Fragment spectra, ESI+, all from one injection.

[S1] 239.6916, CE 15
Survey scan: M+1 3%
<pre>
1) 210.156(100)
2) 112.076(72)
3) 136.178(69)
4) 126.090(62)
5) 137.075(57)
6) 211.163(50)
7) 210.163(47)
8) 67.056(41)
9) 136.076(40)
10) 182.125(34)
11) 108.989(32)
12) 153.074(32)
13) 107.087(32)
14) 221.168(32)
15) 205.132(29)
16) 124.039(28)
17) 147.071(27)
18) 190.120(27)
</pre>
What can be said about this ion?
No formula scored well. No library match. Elutes at 23.6 min.

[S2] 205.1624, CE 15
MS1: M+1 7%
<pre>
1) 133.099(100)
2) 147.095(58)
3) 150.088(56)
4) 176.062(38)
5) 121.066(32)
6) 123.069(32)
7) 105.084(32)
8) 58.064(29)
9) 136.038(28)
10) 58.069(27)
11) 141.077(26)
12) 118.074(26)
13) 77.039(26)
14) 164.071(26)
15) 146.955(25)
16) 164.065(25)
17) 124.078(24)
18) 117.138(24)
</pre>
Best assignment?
No formula scored well. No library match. Elutes at 23.6 min.

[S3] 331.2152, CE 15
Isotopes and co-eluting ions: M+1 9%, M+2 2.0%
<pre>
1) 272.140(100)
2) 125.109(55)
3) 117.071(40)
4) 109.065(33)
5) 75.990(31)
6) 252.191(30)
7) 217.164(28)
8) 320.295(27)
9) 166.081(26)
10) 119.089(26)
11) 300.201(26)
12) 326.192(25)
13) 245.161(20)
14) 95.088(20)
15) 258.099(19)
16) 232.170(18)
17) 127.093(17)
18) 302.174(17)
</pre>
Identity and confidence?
Losses from the precursor: C3H9N to 272.140. No formula scored well. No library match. Elutes at 23.6 min.

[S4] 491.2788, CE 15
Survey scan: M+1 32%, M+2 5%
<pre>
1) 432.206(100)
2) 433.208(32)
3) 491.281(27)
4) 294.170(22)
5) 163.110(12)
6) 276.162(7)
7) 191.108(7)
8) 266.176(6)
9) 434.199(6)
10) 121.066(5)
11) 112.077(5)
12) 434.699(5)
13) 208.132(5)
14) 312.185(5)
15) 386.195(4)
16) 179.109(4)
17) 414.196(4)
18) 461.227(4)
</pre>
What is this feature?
Losses from the precursor: C3H9N to 432.206. Low-mass fragments fit 112.077 C6H10NO+. No formula scored well. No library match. Elutes at 23.6 min.

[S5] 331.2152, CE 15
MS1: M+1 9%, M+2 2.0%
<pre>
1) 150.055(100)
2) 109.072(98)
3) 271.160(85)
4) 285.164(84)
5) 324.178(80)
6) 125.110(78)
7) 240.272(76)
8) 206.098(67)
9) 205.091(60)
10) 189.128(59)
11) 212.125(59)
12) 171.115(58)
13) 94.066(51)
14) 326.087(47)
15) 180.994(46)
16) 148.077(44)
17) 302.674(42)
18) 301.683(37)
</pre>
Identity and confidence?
Low-mass fragments fit 94.066 C6H8N+. Formula candidates: C15H31N4O2S+, score 0.14. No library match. Elutes at 23.6 min.

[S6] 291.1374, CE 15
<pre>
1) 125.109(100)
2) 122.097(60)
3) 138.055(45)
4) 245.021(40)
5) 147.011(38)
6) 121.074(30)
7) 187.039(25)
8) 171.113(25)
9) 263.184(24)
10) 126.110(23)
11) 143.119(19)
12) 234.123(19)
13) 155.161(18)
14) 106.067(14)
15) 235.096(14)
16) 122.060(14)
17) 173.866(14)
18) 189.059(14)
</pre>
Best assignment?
Low-mass fragments fit 125.109 C7H13N2+, 122.097 C8H12N+. Formula candidates: C12H23N2O4S+, score 0.10. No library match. Elutes at 23.7 min.

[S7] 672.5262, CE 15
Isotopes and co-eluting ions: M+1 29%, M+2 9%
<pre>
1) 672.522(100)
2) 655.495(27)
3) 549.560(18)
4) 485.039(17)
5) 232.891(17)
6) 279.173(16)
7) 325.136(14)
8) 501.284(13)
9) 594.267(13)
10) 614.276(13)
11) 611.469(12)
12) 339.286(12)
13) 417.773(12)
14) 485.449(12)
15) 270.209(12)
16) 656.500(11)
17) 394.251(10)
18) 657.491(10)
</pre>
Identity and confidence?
Losses from the precursor: NH3 to 655.495. No formula scored well. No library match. Elutes at 23.7 min.

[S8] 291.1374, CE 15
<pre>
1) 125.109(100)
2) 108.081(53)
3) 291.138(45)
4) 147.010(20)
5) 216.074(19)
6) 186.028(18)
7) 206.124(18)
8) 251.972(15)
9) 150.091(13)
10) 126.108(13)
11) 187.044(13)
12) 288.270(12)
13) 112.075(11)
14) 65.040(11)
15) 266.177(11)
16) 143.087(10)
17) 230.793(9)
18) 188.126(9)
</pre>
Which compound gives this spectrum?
Low-mass fragments fit 108.081 C7H10N+. No formula scored well. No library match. Elutes at 23.7 min.

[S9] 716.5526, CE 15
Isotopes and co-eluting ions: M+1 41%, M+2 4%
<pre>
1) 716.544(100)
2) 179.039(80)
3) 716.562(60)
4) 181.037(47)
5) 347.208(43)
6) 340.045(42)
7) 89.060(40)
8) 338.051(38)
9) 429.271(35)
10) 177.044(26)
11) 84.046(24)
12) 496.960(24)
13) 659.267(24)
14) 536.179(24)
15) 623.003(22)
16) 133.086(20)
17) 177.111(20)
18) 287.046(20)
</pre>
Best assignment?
Low-mass fragments fit 89.060 C4H9O2+. No formula scored well. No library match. Elutes at 23.7 min.

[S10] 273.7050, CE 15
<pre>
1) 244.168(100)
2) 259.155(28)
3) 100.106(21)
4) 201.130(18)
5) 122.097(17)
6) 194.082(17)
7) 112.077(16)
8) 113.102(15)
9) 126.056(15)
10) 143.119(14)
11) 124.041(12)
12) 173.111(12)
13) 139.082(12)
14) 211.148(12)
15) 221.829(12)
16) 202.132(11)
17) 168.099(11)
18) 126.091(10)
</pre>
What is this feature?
No formula scored well. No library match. The spectrum may be mixed. Elutes at 23.7 min.

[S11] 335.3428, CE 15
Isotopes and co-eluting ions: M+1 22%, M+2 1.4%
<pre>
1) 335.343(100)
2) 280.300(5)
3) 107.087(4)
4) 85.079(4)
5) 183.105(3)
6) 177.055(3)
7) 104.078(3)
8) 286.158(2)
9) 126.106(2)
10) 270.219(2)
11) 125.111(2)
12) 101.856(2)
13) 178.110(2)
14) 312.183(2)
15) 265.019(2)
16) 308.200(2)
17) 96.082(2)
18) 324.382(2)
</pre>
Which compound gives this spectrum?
Low-mass fragments fit 96.082 C6H10N+. No formula scored well. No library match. Elutes at 23.7 min.

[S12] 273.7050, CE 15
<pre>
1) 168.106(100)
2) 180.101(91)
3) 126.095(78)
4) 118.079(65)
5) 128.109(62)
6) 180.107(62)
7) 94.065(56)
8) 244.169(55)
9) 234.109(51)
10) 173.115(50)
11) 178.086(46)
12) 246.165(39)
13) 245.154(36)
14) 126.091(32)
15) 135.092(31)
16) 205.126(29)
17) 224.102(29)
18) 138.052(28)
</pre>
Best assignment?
No formula scored well. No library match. The spectrum may be mixed. Elutes at 23.7 min.

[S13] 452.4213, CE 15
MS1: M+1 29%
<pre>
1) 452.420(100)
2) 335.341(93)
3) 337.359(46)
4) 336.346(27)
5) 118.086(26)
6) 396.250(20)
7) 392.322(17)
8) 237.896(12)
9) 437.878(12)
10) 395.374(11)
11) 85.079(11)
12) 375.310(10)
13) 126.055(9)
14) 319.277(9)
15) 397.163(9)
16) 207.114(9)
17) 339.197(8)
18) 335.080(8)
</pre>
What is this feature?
Low-mass fragments fit 118.086 C5H12NO2+. Formula candidates: C27H54N3O2+, score 0.09. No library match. Elutes at 23.7 min.

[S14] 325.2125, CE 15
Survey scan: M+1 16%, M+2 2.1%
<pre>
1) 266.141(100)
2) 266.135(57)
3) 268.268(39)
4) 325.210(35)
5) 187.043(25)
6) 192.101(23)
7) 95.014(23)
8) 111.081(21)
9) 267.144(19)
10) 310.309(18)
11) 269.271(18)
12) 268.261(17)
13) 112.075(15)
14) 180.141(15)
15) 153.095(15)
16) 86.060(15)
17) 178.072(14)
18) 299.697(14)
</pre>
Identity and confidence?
Losses from the precursor: C3H9N to 266.141. Low-mass fragments fit 86.060 C4H8NO+. No formula scored well. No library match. Elutes at 23.7 min.

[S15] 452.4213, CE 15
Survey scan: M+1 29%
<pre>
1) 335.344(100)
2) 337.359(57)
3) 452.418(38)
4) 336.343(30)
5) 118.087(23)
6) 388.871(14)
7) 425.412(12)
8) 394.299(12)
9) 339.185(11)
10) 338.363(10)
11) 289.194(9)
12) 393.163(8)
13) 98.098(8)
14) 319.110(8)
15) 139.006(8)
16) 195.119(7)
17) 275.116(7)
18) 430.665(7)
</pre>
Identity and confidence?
Losses from the precursor: HCN to 425.412. Low-mass fragments fit 118.087 C5H12NO2+, 98.098 C6H12N+. Formula candidates: C27H54N3O2+, score 0.09. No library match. Elutes at 23.7 min.

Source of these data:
Acquired on: Waters SYNAPT G2-S
